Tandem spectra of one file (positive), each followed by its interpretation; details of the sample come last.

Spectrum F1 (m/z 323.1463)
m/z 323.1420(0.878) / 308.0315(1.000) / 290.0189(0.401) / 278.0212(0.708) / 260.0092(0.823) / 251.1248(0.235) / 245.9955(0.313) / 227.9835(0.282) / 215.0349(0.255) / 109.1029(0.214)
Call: Small ions: 109.1029 C8H13+. RT = 10.0 min

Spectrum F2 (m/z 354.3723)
m/z 354.3718(1.000) C23H48NO+ precursor / 312.3191(0.025) / 286.2979(0.025) / 285.2975(0.167) / 284.2941(0.527) C18H38NO+ / 186.1853(0.025) C11H24NO+ / 172.1677(0.032) C10H22NO+ / 130.1283(0.023) / 102.0919(0.040) C5H12NO+ / 88.0764(0.032) C4H10NO+
Call: Tentatively amylamine-C18:0, CCCCCCCCCCCCCCCCCC(=O)NCCCCC or a related isomer (C23H47NO, [M+H]+). RT = 9.9 min.
Possible structures for C23H47NO [M+H]+ (probability): 20% amylamine-C18:0, CCCCCCCCCCCCCCCCCC(=O)NCCCCC; 11% N-(3-methylbutyl)octadecanamide, CCCCCCCCCCCCCCCCCC(=O)NCCC(C)C; 69% not listed

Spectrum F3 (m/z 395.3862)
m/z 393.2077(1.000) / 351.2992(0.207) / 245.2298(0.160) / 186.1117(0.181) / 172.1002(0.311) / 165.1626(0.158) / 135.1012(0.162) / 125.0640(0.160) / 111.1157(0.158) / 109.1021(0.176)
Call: Small ions: 135.1012 C6H15O3+, 111.1157 C8H15+, 109.1021 C8H13+. RT = 10.1 min

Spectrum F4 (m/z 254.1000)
m/z 254.1009(0.098) C10H17NNaO5+ precursor / 172.0974(1.000) C8H14NO3+ / 165.0707(0.093) / 151.1168(0.110) / 130.0864(0.107) C6H12NO2+ / 112.0744(0.205) / 101.0607(0.215) C5H9O2+ / 87.0458(0.356) C4H7O2+ / 59.9758(0.094) / 59.8865(0.101)
Call: Tentative composition C10H17NNaO5+. A better scan would help confirm this. RT = 10.1 min

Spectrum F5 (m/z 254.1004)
m/z 211.0706(0.109) / 186.1124(0.094) / 173.1004(0.152) / 172.0970(0.667) C8H14NO3+ / 141.0738(0.069) / 112.0800(0.079) / 101.0603(0.137) C5H9O2+ / 95.0878(0.085) / 88.0492(0.070) / 87.0449(1.000) C4H7O2+
Call: Tentatively 2-[acetyl(2-acetyloxyethyl)amino]ethyl acetate, CC(=O)OCCN(CCOC(C)=O)C(C)=O (C10H17NO5, [M+Na]+). RT = 10.7 min.
Possible structures for C10H17NO5 [M+Na]+ (probability): 58% 2-[acetyl(2-acetyloxyethyl)amino]ethyl acetate, CC(=O)OCCN(CCOC(C)=O)C(C)=O; 42% not listed

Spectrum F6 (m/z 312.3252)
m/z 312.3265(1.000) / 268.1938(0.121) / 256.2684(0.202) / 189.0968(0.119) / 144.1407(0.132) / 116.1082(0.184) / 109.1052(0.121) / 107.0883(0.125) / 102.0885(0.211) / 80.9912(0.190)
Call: Tentative composition C20H42NO+. A better scan would help confirm this. Much of the strong signal is not assigned to this ion. RT = 9.7 min

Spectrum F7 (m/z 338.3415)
m/z 336.2997(0.101) / 284.2950(1.000) C18H38NO+ / 124.0880(0.096) / 115.0918(0.109) / 109.1007(0.091) C8H13+ / 97.0987(0.137) / 88.0940(0.093) / 88.0726(0.135) / 87.0486(0.097) / 83.0847(0.164) C6H11+
Call: Tentative composition C22H44NO+. RT = 9.7 min.
Possible structures for C22H43NO [M+H]+ (probability): 20% N-but-3-enyloctadecanamide, C=CCCNC(=O)CCCCCCCCCCCCCCCCC; 80% not listed

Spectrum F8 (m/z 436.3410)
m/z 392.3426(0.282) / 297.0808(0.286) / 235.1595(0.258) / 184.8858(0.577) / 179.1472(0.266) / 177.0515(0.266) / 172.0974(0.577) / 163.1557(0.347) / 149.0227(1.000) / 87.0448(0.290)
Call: Tentative composition C26H46NO4+. Much of the strong signal is not assigned to this ion. RT = 9.5 min

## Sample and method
Source given for the study: environmental samples
MS platform: maXis
Preparation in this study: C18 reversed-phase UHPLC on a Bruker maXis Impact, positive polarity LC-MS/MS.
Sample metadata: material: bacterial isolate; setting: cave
Data set: Cave Bacteria Metabolic Profiling
